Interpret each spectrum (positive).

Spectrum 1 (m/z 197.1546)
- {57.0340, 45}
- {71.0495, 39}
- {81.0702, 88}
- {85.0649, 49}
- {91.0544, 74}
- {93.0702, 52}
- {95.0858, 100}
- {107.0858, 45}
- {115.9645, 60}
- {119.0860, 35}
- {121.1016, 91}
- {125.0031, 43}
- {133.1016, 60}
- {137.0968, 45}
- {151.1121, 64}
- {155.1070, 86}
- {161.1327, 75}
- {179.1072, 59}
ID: Ion formula probably C12H21O2+. Retention 164 s.
Annotated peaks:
  161.1327: C12H17+
  155.1070: C9H15O2+
  151.1121: C10H15O+
  137.0968: C9H13O+
  133.1016: C10H13+
  121.1016: C9H13+
  119.0860: C9H11+
  107.0858: C8H11+
  95.0858: C7H11+
  93.0702: C7H9+
  91.0544: C7H7+
  85.0649: C5H9O+
  81.0702: C6H9+
  71.0495: C4H7O+
  57.0340: C3H5O+

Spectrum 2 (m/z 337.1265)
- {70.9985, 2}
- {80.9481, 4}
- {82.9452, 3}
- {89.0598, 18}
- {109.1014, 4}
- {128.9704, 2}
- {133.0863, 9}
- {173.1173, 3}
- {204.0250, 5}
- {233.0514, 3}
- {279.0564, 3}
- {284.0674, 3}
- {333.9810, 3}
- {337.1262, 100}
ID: Ion formula probably C15H22NaO7+. Retention 149 s.
Annotated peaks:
  337.1262: C15H22NaO7+ precursor
  173.1173: C9H17O3+
  133.0863: C6H13O3+
  109.1014: C8H13+
  89.0598: C4H9O2+

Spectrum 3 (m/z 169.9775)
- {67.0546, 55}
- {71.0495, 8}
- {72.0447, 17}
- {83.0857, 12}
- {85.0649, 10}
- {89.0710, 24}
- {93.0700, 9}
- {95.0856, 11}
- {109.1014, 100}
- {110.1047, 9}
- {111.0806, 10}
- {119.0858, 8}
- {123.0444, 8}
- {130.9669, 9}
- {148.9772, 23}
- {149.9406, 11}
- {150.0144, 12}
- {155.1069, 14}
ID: Unassigned. Retention 129 s.

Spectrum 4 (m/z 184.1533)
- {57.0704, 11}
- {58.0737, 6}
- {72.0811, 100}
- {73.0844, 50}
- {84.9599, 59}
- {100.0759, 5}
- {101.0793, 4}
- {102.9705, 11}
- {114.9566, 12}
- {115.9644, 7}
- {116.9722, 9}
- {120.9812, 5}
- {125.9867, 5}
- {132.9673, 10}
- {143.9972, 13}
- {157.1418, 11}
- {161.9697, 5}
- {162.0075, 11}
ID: Ion formula probably C10H19N2O+. The selected precursor is its M+1 isotope peak. Retention 170 s.

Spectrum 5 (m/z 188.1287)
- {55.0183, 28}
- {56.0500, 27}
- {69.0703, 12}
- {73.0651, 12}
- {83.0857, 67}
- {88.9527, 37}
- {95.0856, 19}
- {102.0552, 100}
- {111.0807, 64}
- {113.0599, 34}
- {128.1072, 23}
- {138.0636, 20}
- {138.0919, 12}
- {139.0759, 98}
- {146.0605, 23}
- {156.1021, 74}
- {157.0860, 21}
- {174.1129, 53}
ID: Ion formula probably C9H18NO3+. Retention 140 s.
Candidates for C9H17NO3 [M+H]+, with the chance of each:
  13% methyl 8-amino-8-oxooctanoate, COC(=O)CCCCCCC(N)=O
  87% other
Annotated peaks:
  174.1129: C8H16NO3+
  157.0860: C8H13O3+
  156.1021: C8H14NO2+
  139.0759: C8H11O2+
  138.0919: C8H12NO+
  128.1072: C7H14NO+
  113.0599: C6H9O2+
  111.0807: C7H11O+
  102.0552: C4H8NO2+
  95.0856: C7H11+
  83.0857: C6H11+
  73.0651: C4H9O+
  69.0703: C5H9+
  56.0500: C3H6N+
  55.0183: C3H3O+

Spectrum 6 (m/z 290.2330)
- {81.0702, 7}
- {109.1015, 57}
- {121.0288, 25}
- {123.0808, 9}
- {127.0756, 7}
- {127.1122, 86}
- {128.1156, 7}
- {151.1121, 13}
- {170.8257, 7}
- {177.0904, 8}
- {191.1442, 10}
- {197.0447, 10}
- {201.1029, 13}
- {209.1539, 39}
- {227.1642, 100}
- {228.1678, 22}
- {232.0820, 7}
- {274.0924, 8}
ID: Ion formula probably C15H32NO4+. Retention 149 s.
Annotated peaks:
  227.1642: C13H23O3+
  209.1539: C13H21O2+
  191.1442: C13H19O+
  151.1121: C10H15O+
  127.1122: C8H15O+
  127.0756: C7H11O2+
  123.0808: C8H11O+
  109.1015: C8H13+
  81.0702: C6H9+

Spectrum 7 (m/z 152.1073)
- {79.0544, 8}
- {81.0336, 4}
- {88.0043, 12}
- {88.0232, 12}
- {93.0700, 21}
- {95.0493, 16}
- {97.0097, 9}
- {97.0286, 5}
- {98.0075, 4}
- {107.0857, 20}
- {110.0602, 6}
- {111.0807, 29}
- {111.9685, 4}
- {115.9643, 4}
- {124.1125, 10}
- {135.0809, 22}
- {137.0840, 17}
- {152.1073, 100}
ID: Ion formula probably C9H14NO+. Retention 108 s.
Annotated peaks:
  152.1073: C9H14NO+ precursor
  137.0840: C8H11NO+•
  135.0809: C9H11O+
  124.1125: C8H14N+
  111.0807: C7H11O+
  110.0602: C6H8NO+
  107.0857: C8H11+
  95.0493: C6H7O+
  93.0700: C7H9+
  81.0336: C5H5O+
  79.0544: C6H7+

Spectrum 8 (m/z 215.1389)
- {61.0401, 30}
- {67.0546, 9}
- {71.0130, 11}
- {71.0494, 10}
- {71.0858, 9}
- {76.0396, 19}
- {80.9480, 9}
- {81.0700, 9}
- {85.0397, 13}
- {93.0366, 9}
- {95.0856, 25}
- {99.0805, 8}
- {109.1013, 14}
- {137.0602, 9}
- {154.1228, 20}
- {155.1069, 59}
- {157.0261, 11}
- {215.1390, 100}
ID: [M+H]+ of C10H18N2O3; best candidate, uncertain: Dethiobiotin, CC1NC(=O)NC1CCCCCC(=O)O. Retention 130 s.
Candidates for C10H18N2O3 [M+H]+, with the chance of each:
  54% Dethiobiotin, CC1NC(=O)NC1CCCCCC(=O)O
  46% other
Annotated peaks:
  215.1390: C10H19N2O3+ precursor
  155.1069: C9H15O2+
  154.1228: C9H16NO+
  137.0602: C8H9O2+
  109.1013: C8H13+
  99.0805: C6H11O+
  95.0856: C7H11+
  85.0397: C3H5N2O+
  81.0700: C6H9+
  76.0396: C2H6NO2+
  71.0858: C5H11+
  71.0494: C4H7O+
  71.0130: C3H3O2+
  67.0546: C5H7+

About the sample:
Species: Mus musculus
MS platform: Q Exactive
Study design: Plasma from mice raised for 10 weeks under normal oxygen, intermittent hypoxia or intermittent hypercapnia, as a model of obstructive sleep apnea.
Material: blood plasma
Time: 10 weeks
Data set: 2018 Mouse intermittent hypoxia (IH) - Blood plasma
Keywords: intermittent hypoxia, Blood plasma
